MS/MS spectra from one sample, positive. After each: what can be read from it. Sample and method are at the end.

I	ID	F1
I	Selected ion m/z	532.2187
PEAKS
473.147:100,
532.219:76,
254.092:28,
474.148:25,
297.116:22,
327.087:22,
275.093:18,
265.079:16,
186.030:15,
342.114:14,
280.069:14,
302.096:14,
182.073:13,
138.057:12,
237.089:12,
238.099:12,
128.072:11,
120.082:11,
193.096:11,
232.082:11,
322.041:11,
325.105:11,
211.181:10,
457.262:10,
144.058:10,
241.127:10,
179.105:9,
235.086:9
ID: Unknown. Retention time: 146 s.

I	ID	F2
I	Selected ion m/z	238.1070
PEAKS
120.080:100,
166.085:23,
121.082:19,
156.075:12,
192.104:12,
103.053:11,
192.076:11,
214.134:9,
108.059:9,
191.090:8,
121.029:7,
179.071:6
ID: Ion C12H16NO4+, likely [M+H]+ of C12H15NO4; structure open. Likely class: Carboxylic acids and derivatives. A better scan would help confirm this. Estimated probability 0.93. Retention time: 154 s.
Candidates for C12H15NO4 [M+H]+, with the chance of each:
- N-lactoyl-phenylalanine, CC(O)C(=O)NC(Cc1ccccc1)C(=O)O 25%
- other 75%
Peaks:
- 103.053 = C8H7+
- 120.080 = C8H10N+
- 166.085 = C9H12NO2+ loss of C3H4O2
- 192.076 = C11H12O3+•

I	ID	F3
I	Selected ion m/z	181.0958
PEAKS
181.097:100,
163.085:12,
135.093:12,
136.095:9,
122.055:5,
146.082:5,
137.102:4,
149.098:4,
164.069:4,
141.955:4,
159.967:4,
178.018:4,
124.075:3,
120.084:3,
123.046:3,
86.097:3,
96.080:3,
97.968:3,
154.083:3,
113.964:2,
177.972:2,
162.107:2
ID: The ion is C9H13N2O2+. A better scan would help confirm this. Retention time: 133 s.

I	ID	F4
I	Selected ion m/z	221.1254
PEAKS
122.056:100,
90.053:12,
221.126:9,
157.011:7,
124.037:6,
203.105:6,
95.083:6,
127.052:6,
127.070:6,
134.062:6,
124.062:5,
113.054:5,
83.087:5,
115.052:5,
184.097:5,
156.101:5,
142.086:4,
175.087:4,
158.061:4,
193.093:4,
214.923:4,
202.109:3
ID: The ion is C10H18N2NaO2+. A better scan would help confirm this. Estimated probability 0.90. Retention time: 32 s.
Peaks:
- 122.056 = C5H9NNaO+ loss of C5H9NO
- 124.037 = C4H7NNaO2+ loss of C6H11N
- 142.086 = C7H12NO2+ loss of C3H6NNa
- 156.101 = C8H14NO2+ loss of C2H4NNa
- 221.126 = C10H18N2NaO2+ (precursor)

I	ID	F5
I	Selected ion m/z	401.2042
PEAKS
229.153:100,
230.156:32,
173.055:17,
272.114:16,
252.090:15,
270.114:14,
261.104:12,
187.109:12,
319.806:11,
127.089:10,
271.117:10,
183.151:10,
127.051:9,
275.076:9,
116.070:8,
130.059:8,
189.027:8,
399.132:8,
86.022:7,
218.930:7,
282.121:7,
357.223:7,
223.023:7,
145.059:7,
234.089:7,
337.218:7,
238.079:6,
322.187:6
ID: Small ions: 145.059 C5H9N2O3+, 116.070 C5H10NO2+. Retention time: 133 s.

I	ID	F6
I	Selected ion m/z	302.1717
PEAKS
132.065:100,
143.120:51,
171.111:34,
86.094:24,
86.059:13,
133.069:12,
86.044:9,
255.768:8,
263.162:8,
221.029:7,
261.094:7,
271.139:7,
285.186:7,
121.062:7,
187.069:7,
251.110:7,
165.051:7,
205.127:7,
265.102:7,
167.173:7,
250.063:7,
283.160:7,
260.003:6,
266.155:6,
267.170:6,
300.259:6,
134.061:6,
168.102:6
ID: Ion C13H24N3O5+, likely [M+H]+ of C13H23N3O5; structure open. Likely class: Carboxylic acids and derivatives. Estimated probability 0.73. Retention time: 44 s.
Candidates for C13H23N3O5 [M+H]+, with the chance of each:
- CC(C)CC(NC(=O)CN)C(=O)N1CC(O)CC1C(=O)O 22%
- CCC(C)C(NC(=O)CN)C(=O)N1CC(O)CC1C(=O)O (in silico) 5%
- other 73%
Peaks:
- 86.059 = C4H8NO+
- 132.065 = C5H10NO3+
- 165.051 = C4H9N2O5+
- 168.102 = C9H14NO2+
- 171.111 = C8H15N2O2+

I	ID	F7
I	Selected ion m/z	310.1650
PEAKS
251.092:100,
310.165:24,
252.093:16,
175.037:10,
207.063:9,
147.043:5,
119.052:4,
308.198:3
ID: Ion formula probably C16H24NO5+. A better scan would help confirm this. Retention time: 141 s.

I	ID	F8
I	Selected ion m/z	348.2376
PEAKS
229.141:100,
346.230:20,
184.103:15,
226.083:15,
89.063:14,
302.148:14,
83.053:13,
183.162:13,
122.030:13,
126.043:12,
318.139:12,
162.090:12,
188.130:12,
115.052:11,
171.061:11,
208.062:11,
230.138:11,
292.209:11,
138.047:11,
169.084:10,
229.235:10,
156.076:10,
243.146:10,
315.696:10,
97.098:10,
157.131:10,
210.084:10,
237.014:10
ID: Candidate ion formulas, none certain: C17H34NO6+ (31% of fragment height). Retention time: 157 s.

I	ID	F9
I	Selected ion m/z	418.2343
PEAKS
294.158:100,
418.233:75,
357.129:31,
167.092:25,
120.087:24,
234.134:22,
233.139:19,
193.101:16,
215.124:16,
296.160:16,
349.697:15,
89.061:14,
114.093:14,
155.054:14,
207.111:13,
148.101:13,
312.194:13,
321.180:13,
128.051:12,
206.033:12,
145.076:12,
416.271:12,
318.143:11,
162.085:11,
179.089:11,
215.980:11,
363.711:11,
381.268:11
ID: Ion formula probably C22H32N3O5+. A better scan would help confirm this. Estimated probability 0.76. Retention time: 159 s.
Peaks:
- 145.076 = C9H9N2+
- 167.092 = C9H13NO2+•
- 193.101 = C15H13+
- 207.111 = C11H15N2O2+
- 233.139 = C14H19NO2+•
- 234.134 = C13H18N2O2+•
- 294.158 = C15H22N2O4+•
- 312.194 = C20H26NO2+
- 318.143 = C16H20N3O4+
- 321.180 = C17H25N2O4+ loss of C5H7NO
- 418.233 = C22H32N3O5+ (precursor)

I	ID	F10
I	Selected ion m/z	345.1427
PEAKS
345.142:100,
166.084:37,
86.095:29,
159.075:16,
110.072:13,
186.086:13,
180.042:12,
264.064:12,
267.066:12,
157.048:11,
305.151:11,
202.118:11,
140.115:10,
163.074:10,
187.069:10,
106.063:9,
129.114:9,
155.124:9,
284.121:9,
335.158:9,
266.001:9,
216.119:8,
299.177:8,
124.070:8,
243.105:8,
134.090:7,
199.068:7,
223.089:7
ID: Ion formula probably C16H22N2NaO5+. Another ion of the same compound would help confirm this. Estimated probability 0.77. Retention time: 152 s.
Peaks:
- 86.095 = C5H12N+
- 106.063 = C5H9NNa+
- 157.048 = C7H9O4+
- 159.075 = C6H11N2O3+
- 163.074 = C10H11O2+
- 180.042 = C10H7NNaO+
- 199.068 = C6H12N2NaO4+
- 345.142 = C16H22N2NaO5+ (precursor)

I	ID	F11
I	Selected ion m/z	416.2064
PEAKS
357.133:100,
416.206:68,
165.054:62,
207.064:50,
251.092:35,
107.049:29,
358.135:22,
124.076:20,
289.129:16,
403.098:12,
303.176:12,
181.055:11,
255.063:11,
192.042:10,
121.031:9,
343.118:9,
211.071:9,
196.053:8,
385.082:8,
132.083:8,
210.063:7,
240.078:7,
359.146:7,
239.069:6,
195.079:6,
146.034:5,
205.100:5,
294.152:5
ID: Ion formula probably C23H30NO6+. A better scan would help confirm this. Estimated probability 0.81. Retention time: 160 s.
Peaks:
- 107.049 = C7H7O+
- 124.076 = C7H10NO+
- 165.054 = C9H9O3+
- 195.079 = C14H11O+
- 205.100 = C16H13+
- 207.064 = C11H11O4+
- 239.069 = C15H11O3+
- 251.092 = C13H15O5+
- 255.063 = C15H11O4+
- 289.129 = C16H19NO4+•
- 343.118 = C19H19O6+ loss of C4H11N
- 357.133 = C20H21O6+ loss of C3H9N
- 359.146 = C20H23O6+ loss of C3H7N
- 416.206 = C23H30NO6+ (precursor)

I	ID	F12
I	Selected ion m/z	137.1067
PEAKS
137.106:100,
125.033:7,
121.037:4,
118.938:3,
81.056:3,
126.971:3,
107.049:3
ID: Ion formula probably C8H13N2+. Retention time: 91 s.

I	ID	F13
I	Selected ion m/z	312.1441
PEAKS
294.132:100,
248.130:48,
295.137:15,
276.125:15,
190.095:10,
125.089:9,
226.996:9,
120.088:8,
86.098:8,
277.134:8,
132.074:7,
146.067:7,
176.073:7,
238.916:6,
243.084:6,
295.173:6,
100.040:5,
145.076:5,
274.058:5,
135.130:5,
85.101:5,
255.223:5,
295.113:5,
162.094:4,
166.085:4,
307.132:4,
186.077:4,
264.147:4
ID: Ion formula probably C15H22NO6+. Estimated probability 0.55. Retention time: 53 s.
Peaks:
- 85.101 = C6H13+
- 100.040 = C4H6NO2+
- 166.085 = C9H12NO2+
- 243.084 = C11H15O6+ loss of C4H7N
- 294.132 = C15H20NO5+ loss of H2O

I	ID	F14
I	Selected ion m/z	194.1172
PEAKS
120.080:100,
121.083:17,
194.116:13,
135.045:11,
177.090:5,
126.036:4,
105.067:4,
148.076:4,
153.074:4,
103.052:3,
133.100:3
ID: [M+H]+ of C11H15NO2; best candidate, uncertain: Ethyl L-phenylalanate, CCOC(=O)C(N)Cc1ccccc1. A better scan would help confirm this. Estimated probability 0.58. Retention time: 144 s.
Candidates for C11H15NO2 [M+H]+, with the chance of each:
- Ethyl L-phenylalanate, CCOC(=O)C(N)Cc1ccccc1 58%
- other 42%
Peaks:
- 120.080 = C8H10N+ loss of C3H6O2
- 177.090 = C11H13O2+ loss of NH3
- 194.116 = C11H16NO2+ (precursor)

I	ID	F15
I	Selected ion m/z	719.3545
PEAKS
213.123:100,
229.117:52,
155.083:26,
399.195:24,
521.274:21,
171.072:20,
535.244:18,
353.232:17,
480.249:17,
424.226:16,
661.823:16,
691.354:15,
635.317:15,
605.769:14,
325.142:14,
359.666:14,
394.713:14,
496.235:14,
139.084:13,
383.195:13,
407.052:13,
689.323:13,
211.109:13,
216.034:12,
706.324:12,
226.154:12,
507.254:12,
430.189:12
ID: Mass differences fit CO to 691.354. Retention time: 143 s.

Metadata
Organism: Homo sapiens
Acquired on: maXis
Clinical group: healthy
Method: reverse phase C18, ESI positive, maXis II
Extract: methanol-water (1:1)
Material: feces
Data set: twin study
Keywords: fecal, NAFLD, twins
